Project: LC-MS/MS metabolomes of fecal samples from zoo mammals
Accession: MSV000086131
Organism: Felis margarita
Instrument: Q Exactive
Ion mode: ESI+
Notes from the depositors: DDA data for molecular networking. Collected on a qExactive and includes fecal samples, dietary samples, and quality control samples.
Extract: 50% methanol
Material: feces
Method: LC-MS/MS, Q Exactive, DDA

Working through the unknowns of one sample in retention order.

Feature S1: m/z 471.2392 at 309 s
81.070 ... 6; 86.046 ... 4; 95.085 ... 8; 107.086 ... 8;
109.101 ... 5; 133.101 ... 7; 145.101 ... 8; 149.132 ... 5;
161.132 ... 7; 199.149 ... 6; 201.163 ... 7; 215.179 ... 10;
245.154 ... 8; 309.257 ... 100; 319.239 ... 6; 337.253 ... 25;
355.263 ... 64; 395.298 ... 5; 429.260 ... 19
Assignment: C24H39O7S+; most likely C24H38O7S as [M+H]+. No structure assigned. Likely class: Steroids and steroid derivatives.
Structure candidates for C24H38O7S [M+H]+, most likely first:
- CC(CCC(=O)O)C1CCC2C3CCC4CC(OS(=O)(=O)O)CCC4(C)C3CC(=O)C12C (in silico): 0.13
- something else: 0.87

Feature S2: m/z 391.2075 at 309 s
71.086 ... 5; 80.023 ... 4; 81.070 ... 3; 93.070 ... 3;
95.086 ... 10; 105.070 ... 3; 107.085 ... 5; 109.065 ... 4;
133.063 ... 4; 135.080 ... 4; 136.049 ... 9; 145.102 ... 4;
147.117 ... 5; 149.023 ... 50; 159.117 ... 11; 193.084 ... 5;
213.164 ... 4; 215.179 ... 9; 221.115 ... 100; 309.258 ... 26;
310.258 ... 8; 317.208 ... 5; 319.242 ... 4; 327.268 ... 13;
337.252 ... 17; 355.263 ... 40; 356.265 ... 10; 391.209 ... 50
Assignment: Best ion formula, uncertain: C20H32NaO6+.

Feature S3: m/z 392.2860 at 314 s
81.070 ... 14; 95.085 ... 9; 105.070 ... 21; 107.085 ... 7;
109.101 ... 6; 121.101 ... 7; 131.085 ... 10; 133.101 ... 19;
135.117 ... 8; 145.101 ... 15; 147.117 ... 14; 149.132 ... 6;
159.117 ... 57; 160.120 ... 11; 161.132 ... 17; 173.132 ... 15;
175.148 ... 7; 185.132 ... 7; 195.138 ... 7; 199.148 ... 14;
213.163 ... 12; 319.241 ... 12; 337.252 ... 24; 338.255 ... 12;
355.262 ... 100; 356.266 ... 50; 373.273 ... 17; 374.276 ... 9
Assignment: Likely 12-Ketolithocholic acid, CC(CCC(=O)O)C1CCC2C3CCC4CC(O)CCC4(C)C3CC(=O)C12C or a close isomer (C24H38O4, [M+H]+). Likely class: Steroids and steroid derivatives. What was isolated is the M+1 isotope of that ion.

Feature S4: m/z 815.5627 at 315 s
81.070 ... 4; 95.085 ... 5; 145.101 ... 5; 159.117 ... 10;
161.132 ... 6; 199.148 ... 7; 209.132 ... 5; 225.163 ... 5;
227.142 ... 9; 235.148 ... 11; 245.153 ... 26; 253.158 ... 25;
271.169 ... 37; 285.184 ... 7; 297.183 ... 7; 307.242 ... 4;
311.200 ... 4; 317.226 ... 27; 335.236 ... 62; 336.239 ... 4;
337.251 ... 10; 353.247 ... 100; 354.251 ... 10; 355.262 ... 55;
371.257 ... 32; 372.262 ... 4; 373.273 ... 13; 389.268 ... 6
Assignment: Low-mass fragments fit 161.132 C12H17+, 159.117 C12H15+.

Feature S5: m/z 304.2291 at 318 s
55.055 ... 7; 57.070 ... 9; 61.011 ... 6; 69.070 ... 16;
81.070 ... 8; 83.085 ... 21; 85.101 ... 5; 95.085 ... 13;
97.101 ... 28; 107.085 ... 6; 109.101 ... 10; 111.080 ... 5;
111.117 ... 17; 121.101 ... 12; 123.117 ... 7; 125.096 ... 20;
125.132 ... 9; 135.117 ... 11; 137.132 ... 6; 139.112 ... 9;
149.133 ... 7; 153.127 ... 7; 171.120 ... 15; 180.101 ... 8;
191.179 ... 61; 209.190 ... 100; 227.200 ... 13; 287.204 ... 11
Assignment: Ranked ion formulas (unconfirmed): C16H34NO2S+ (score 0.68, explains 97%). If right, neutral C16H33NO2S, [M+H]+. Losses from the precursor: NH3 to 287.204. Low-mass fragments fit 125.132 C9H17+, 111.117 C8H15+, 97.101 C7H13+, 95.085 C7H11+, 83.085 C6H11+, 81.070 C6H9+, 69.070 C5H9+, 57.070 C4H9+.

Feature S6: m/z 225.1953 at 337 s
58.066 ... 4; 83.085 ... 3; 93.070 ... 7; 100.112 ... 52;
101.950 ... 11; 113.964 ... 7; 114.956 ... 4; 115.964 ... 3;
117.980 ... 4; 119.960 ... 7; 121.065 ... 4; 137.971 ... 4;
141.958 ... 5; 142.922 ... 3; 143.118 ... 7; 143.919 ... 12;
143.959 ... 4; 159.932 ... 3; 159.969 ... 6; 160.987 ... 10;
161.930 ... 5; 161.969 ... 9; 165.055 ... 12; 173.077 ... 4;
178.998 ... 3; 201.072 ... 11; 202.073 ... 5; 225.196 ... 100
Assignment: [M+H]+ of C13H24N2O; best candidate, uncertain: Dicyclohexylurea, O=C(NC1CCCCC1)NC1CCCCC1.

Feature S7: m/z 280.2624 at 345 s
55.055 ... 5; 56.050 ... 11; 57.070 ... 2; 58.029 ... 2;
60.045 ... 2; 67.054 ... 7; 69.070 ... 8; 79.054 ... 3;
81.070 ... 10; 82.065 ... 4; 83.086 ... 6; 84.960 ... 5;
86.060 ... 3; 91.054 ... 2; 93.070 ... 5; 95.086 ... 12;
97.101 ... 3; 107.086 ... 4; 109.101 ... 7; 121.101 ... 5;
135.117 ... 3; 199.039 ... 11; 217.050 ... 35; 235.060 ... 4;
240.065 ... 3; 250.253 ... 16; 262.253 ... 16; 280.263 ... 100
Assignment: Composition C18H34NO+; not identified further. A better scan would help confirm this.

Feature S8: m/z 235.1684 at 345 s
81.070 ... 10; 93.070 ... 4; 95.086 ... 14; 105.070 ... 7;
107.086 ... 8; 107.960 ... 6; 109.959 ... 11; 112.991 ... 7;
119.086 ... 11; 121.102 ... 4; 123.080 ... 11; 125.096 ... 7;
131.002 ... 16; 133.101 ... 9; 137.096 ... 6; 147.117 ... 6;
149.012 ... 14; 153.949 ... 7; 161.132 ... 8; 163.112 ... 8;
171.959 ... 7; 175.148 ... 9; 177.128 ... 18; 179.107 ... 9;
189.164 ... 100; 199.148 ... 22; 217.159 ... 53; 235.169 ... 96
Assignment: Likely Valerenic acid, CC(=CC1CCC(C)C2CCC(C)=C12)C(=O)O (C15H22O2, [M+H]+).
Structure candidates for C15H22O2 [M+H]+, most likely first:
- Valerenic acid, CC(=CC1CCC(C)C2CCC(C)=C12)C(=O)O: 0.82
- Dihydroisoalantolactone, C=C1CCCC2(C)CC3OC(=O)C(C)C3CC12: 0.06
- something else: 0.12

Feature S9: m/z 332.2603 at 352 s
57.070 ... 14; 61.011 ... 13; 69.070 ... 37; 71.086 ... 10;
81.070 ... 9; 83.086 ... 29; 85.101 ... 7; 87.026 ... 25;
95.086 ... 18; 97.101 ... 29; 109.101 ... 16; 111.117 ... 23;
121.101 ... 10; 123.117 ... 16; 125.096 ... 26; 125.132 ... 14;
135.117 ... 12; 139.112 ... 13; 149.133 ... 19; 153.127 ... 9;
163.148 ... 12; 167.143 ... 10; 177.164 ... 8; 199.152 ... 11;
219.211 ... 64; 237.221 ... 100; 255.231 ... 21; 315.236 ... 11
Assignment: Ranked ion formulas (unconfirmed): C18H38NO2S+ (score 0.51, explains 100%). If right, neutral C18H37NO2S, [M+H]+. Losses from the precursor: NH3 to 315.236. Low-mass fragments fit 149.133 C11H17+, 125.096 C8H13O+, 123.117 C9H15+, 111.117 C8H15+, 97.101 C7H13+, 95.086 C7H11+, 83.086 C6H11+, 69.070 C5H9+.

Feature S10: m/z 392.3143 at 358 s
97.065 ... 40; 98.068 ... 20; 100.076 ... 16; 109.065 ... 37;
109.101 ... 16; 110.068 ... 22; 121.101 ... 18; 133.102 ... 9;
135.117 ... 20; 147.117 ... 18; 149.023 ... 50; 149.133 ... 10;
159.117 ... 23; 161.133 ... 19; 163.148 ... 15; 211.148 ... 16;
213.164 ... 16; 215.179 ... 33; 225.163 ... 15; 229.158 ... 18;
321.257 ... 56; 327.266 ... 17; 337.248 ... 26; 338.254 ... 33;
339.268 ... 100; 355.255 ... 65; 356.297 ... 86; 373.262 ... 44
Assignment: Tentatively CC(CCC(N)=O)C1CCC2C3CCC4CC(O)CCC4(C)C3CC(O)C12C or a related isomer (C24H41NO3, [M+H]+). Likely class: Steroids and steroid derivatives. A better scan would help confirm this.
Structure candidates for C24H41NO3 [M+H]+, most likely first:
- CC(CCC(N)=O)C1CCC2C3CCC4CC(O)CCC4(C)C3CC(O)C12C: 0.31
- CC(CCC(N)=O)C1CCC2C3C(O)CC4CC(O)CCC4(C)C3CCC12C: 0.09
- something else: 0.60

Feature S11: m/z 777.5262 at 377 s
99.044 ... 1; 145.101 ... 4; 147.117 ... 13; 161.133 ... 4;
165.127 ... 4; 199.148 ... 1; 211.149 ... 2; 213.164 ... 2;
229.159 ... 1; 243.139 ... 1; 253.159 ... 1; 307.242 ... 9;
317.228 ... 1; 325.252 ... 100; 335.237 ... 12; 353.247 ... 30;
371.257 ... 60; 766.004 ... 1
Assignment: Best ion formula, uncertain: C48H73O8+.

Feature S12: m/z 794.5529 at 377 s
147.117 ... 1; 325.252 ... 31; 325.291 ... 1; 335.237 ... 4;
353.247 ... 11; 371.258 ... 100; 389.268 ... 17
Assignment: [2M+NH4]+ of C24H36O4; best candidate, uncertain: 3,12-Diketocholanic acid, CC(CCC(=O)O)C1CCC2C3CCC4CC(=O)CCC4(C)C3CC(=O)C12C. Likely class: Steroids and steroid derivatives. Another ion of the same compound would help confirm this.

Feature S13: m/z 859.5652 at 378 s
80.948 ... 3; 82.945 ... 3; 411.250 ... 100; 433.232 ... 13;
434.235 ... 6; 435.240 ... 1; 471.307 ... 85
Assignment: Best ion formula, uncertain: C51H80NaO9+. Another ion of the same compound would help confirm this.

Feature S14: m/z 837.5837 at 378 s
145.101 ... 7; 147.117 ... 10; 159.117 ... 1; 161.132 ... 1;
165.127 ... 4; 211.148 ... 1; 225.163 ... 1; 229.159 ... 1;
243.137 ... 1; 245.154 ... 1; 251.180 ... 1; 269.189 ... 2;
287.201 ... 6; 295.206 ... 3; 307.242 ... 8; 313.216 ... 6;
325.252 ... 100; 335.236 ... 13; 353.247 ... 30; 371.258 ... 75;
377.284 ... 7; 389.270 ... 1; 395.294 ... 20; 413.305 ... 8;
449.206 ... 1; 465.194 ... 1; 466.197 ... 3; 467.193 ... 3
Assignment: Best ion formula, uncertain: C51H81O9+.

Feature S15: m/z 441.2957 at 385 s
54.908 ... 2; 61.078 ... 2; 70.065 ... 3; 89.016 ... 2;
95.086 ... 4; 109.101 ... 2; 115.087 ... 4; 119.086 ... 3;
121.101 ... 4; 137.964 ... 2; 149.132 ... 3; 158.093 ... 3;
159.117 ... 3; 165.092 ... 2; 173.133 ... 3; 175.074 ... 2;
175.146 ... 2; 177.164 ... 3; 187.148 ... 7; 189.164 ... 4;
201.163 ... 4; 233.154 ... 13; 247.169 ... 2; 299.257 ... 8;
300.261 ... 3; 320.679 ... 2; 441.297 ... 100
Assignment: Ranked ion formulas (unconfirmed): C24H37N6O2+ (score 0.13, explains 84%). Low-mass fragments fit 159.117 C12H15+, 158.093 C6H12N3O2+, 149.132 C11H17+, 121.101 C9H13+, 119.086 C9H11+, 115.087 C5H11N2O+, 95.086 C7H11+, 70.065 C4H8N+.

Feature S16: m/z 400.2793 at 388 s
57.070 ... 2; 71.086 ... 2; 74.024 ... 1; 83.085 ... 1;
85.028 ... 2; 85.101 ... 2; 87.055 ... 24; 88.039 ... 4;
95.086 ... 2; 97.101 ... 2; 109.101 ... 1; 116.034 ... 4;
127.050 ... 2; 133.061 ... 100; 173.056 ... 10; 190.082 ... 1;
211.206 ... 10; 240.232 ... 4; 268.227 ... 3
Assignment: Tentatively CCCCCCCCCCCCCC(=O)NCC(=O)NC(CC(N)=O)C(=O)O or a related isomer (C20H37N3O5, [M+H]+). Likely class: Carboxylic acids and derivatives.
Structure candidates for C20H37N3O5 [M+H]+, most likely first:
- CCCCCCCCCCCCCC(=O)NCC(=O)NC(CC(N)=O)C(=O)O: 0.69
- something else: 0.31

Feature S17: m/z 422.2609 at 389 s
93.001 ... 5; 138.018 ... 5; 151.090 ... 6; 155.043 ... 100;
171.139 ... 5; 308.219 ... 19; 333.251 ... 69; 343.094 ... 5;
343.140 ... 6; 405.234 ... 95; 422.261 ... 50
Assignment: Tentatively CCCCCCCCCCCCCC(=O)NCC(=O)NC(CC(N)=O)C(=O)O or a related isomer (C20H37N3O5, [M+Na]+). Likely class: Carboxylic acids and derivatives.
Structure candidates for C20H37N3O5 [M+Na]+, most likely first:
- CCCCCCCCCCCCCC(=O)NCC(=O)NC(CC(N)=O)C(=O)O: 0.21
- something else: 0.79

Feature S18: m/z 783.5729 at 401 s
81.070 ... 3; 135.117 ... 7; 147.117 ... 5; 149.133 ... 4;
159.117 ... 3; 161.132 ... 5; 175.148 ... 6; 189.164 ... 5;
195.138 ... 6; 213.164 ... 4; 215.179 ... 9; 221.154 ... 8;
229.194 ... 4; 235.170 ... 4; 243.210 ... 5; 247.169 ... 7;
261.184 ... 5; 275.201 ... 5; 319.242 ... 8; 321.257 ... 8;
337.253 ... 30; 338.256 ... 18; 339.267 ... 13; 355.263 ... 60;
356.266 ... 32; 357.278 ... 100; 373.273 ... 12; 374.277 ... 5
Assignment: Best ion formula, uncertain: C48H79O8+.
Structure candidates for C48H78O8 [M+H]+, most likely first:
- CC(CCC(=O)O)C1CCC2C3C(O)CC4CC(OC(=O)CCC(C)C5CCC6C7C(O)CC8CC(O)CCC8(C)C7CC(O)C56C)CCC4(C)C3CCC12C: 0.08
- CC(CCC(=O)OC1CCC2(C)C(C1)CC(O)C1C2CC(O)C2(C)C(C(C)CCC(=O)O)CCC12)C1CCC2C3CCC4CC(O)CCC4(C)C3CC(O)C12C: 0.03
- something else: 0.89

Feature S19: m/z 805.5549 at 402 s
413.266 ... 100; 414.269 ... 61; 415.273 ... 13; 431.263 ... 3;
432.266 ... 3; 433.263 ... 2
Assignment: Best ion formula, uncertain: C48H78NaO8+. Another ion of the same compound would help confirm this.
